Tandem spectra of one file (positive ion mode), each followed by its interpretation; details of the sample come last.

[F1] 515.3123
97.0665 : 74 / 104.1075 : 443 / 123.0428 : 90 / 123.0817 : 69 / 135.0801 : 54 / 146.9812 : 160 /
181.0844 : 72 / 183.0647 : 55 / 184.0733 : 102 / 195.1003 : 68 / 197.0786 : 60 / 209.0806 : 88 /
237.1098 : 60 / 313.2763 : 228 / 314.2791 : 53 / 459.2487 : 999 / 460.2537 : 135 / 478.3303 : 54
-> By mass alone: 104.1075 C5H14NO+, 97.0665 C6H9O+. Often a marker: 104.1075 (choline); isomers are possible. No formula scored well. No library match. tR 7.1 min.

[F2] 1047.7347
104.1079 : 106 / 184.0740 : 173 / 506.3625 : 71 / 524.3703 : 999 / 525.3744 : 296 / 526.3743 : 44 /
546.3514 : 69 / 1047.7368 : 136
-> Composition C52H109N2O14P2+; not identified further. Much of the strong signal is not assigned to this ion. tR 7.7 min.

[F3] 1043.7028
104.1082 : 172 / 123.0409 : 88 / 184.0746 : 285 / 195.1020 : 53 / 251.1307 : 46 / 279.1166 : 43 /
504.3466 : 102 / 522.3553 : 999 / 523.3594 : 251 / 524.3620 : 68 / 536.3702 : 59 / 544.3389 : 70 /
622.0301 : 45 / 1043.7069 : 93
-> Composition C52H105N2O14P2+; not identified further. Much of the strong signal is not assigned to this ion. tR 7.2 min.

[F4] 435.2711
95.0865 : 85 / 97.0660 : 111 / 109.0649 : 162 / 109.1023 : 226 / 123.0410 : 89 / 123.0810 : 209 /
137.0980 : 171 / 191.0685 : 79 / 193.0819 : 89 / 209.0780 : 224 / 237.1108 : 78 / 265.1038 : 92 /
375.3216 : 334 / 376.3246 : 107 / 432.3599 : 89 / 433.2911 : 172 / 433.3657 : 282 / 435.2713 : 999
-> By mass alone: 137.0980 C9H13O+, 109.1023 C8H13+, 97.0660 C6H9O+, 95.0865 C7H11+. No formula scored well. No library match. tR 8.8 min.

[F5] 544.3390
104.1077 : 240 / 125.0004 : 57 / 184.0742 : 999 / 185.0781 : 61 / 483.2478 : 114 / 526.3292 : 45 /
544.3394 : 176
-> Likely the lipid LPC 20:4 (C28H50NO7P, [M+H]+). Estimated probability 0.89. tR 6.8 min.
Peak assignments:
- 104.1077 C5H14NO+
- 125.0004 C2H6O4P+
- 184.0742 C5H15NO4P+
- 526.3292 C28H49NO6P+ loss of H2O
- 544.3394 precursor

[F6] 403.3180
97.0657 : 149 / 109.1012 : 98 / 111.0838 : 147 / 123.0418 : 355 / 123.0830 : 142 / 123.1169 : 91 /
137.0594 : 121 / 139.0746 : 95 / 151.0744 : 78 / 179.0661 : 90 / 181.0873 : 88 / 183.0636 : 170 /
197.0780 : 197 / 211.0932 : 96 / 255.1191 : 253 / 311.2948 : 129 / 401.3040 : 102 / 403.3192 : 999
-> By mass alone: 109.1012 C8H13+. No formula scored well. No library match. tR 8.6 min.

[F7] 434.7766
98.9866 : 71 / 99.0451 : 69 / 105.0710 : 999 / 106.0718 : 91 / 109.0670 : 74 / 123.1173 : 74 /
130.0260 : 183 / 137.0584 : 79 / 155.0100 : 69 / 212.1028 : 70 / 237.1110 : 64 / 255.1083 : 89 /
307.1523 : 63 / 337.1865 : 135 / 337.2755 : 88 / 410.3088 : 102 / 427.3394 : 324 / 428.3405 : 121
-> By mass alone: 123.1173 C9H15+, 105.0710 C8H9+, 99.0451 C5H7O2+. No formula scored well. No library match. tR 7.2 min.

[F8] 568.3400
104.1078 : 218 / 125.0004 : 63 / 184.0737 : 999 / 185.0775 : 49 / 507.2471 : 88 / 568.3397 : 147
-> Likely the lipid LPC 22:6 (C30H50NO7P, [M+H]+). Estimated probability 0.83. tR 6.8 min.
Peak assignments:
- 104.1078 C5H14NO+
- 125.0004 C2H6O4P+
- 184.0737 C5H15NO4P+
- 568.3397 precursor

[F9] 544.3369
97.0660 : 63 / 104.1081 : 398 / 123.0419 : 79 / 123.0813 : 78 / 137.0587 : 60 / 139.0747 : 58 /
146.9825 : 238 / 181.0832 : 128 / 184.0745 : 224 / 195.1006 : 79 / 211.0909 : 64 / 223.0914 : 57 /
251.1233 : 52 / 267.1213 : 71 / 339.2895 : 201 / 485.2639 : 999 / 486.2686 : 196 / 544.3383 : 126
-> C26H52NNaO7P+; most likely C26H52NO7P as [M+Na]+. No structure assigned. Estimated probability 0.91. tR 7.2 min.
Peak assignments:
- 97.0660 C6H9O+
- 104.1081 C5H14NO+
- 139.0747 C6H12NaO2+
- 146.9825 C2H5NaO4P+
- 485.2639 C23H43NaO7P+ loss of C3H9N
- 544.3383 precursor

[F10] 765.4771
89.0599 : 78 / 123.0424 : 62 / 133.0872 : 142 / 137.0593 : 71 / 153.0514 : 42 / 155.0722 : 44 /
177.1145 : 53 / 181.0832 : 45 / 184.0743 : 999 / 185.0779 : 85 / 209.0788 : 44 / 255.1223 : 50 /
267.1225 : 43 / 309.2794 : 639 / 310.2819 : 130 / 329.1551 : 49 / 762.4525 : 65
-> By mass alone: 133.0872 C6H13O3+, 89.0599 C4H9O2+. No formula scored well. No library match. tR 8.1 min.

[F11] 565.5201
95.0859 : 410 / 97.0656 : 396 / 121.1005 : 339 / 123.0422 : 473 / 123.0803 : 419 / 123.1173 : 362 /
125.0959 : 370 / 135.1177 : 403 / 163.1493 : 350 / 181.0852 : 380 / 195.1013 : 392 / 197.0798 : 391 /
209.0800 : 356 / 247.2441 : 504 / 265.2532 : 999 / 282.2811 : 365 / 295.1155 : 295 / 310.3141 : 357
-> Ion formula probably C36H69O4+. tR 9.0 min.

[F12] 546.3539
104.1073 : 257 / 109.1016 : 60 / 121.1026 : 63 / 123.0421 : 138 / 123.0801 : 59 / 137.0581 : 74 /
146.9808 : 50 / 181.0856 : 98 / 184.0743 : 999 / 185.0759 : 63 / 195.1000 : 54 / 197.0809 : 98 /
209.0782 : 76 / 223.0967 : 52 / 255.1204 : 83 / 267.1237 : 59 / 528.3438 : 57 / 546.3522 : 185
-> C28H53NO7P+; most likely C28H52NO7P as [M+H]+. No structure assigned. Estimated probability 0.78. tR 7.1 min.
Peak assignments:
- 104.1073 C5H14NO+
- 109.1016 C8H13+
- 121.1026 C9H13+
- 184.0743 C5H15NO4P+
- 223.0967 C12H15O4+

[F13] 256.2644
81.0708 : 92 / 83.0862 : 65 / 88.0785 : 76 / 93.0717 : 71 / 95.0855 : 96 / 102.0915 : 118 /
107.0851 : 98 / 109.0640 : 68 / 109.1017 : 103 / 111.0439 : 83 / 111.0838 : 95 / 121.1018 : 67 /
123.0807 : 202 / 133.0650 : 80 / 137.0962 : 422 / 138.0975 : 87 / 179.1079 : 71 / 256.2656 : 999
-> C16H34NO+; most likely C16H33NO as [M+H]+. No structure assigned. tR 8.3 min.

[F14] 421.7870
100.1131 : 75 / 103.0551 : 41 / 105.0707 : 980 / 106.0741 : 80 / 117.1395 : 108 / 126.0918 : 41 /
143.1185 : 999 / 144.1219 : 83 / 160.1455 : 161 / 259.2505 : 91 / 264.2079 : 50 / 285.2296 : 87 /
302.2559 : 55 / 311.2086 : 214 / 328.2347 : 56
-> By mass alone: 160.1455 C7H18N3O+, 117.1395 C6H17N2+, 105.0707 C8H9+, 100.1131 C6H14N+. No formula scored well. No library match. tR 7.0 min.

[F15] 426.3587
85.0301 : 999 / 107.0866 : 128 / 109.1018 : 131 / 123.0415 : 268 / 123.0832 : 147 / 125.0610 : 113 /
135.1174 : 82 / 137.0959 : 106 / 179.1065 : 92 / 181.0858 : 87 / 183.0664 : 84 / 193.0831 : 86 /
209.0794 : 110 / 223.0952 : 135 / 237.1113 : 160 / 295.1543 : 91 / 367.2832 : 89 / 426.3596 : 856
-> Ion formula probably C25H48NO4+. tR 7.7 min.

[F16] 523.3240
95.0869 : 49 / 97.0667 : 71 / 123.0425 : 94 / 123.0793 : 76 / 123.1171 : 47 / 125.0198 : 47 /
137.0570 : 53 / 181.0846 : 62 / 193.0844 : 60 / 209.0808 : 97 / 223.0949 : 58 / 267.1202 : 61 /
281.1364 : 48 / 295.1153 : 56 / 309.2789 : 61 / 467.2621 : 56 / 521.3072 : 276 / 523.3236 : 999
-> Precursor loses C4H8 to 467.2621. By mass alone: 123.1171 C9H15+, 95.0869 C7H11+. No formula scored well. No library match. tR 9.0 min.

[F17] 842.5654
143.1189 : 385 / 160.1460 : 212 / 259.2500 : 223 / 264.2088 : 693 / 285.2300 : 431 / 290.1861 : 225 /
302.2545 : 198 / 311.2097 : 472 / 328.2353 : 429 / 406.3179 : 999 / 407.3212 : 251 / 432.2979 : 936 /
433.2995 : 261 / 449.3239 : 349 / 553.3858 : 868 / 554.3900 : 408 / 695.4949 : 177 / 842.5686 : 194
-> By mass alone: 160.1460 C7H18N3O+. No formula scored well. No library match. tR 7.0 min.

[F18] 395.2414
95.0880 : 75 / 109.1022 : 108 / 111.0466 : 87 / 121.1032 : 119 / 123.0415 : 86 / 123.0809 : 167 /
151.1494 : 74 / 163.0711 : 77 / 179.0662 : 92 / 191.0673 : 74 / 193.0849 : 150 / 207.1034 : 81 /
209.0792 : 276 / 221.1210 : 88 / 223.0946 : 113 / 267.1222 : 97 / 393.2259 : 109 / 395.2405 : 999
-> Ion formula probably C20H36NaO6+. This scan alone may not settle the call. Estimated probability 0.71. tR 8.1 min.
Peak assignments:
- 109.1022 C8H13+
- 151.1494 C11H19+
- 193.0849 C9H14NaO3+
- 207.1034 C12H15O3+
- 223.0946 C10H16NaO4+
- 267.1222 C12H20NaO5+
- 395.2405 precursor

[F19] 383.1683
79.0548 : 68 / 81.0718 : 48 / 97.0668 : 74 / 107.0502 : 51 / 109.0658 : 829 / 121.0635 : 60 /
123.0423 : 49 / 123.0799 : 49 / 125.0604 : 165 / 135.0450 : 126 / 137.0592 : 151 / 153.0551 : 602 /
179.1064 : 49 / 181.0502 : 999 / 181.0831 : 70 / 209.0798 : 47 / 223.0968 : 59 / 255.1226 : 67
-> By mass alone: 107.0502 C7H7O+, 79.0548 C6H7+. Tentative formulas, best first: C17H28NaO8+ (86% of fragment height). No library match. tR 8.4 min.

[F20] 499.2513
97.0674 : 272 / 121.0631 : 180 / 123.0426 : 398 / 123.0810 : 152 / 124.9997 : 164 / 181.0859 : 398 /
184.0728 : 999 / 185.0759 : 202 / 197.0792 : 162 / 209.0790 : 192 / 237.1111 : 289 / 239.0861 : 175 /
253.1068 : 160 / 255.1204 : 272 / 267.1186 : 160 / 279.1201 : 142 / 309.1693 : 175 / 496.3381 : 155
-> No formula scored well. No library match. tR 7.3 min.

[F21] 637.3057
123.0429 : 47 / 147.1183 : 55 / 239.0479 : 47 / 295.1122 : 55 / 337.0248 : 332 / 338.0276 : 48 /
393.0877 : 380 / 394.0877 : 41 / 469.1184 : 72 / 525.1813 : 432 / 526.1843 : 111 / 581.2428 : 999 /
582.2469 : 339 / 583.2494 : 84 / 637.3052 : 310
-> Ion formula probably C33H51O8P2+. Estimated probability 0.58. tR 8.7 min.
Chance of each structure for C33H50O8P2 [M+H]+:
- CC(C)(C)c1ccc(OP2(=O)OCC3(CO2)COP(=O)(Oc2ccc(C(C)(C)C)cc2C(C)(C)C)OC3)c(C(C)(C)C)c1 (47%)
- other (53%)
Peak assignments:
- 147.1183 C11H15+
- 239.0479 C11H12O4P+
- 337.0248 C11H15O8P2+
- 393.0877 C15H23O8P2+
- 469.1184 C21H27O8P2+
- 525.1813 C25H35O8P2+
- 581.2428 C29H43O8P2+ loss of C4H8
- 637.3052 precursor

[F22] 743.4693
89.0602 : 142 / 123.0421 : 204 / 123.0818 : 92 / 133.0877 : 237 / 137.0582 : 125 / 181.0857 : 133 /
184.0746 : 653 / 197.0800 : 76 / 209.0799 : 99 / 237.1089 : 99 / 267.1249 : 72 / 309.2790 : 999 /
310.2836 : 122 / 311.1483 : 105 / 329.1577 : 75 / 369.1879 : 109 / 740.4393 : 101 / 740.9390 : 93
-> By mass alone: 133.0877 C6H13O3+, 89.0602 C4H9O2+. Often a marker: 133.0877 (polyethylene glycol unit); isomers are possible. No formula scored well. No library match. tR 8.1 min.

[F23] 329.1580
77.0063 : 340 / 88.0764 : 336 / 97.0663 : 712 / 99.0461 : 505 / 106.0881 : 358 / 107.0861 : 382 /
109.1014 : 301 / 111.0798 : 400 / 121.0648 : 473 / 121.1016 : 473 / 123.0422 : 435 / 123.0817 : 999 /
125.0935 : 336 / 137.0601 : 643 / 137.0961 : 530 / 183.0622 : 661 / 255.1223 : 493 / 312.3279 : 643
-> Ion formula probably C16H25O7+. This spectrum alone may not be enough to confirm it. tR 7.1 min.

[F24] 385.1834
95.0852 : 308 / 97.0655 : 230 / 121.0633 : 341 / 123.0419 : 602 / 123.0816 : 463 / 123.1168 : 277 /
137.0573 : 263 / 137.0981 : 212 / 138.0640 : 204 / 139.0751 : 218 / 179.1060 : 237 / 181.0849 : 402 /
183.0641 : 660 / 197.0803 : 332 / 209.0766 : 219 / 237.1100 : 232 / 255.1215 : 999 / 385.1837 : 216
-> No formula scored well. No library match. tR 9.0 min.

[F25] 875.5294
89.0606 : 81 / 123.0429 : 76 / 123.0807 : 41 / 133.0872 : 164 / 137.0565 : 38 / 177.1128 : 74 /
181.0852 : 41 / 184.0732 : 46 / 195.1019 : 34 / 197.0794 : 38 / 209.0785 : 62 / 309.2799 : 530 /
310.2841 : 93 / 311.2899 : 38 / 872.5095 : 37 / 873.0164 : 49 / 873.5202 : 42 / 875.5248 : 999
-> By mass alone: 133.0872 C6H13O3+, 89.0606 C4H9O2+. Often a marker: 133.0872 (polyethylene glycol unit), 89.0606 (polyethylene glycol unit); isomers are possible. No formula scored well. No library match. tR 8.0 min.

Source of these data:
Organism listed for the study: Homo sapiens
Mass spectrometer: maXis
Method: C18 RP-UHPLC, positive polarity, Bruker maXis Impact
Extract: ethanol
Data set: CIAO C18-LC-MS/MS Positive Polarity
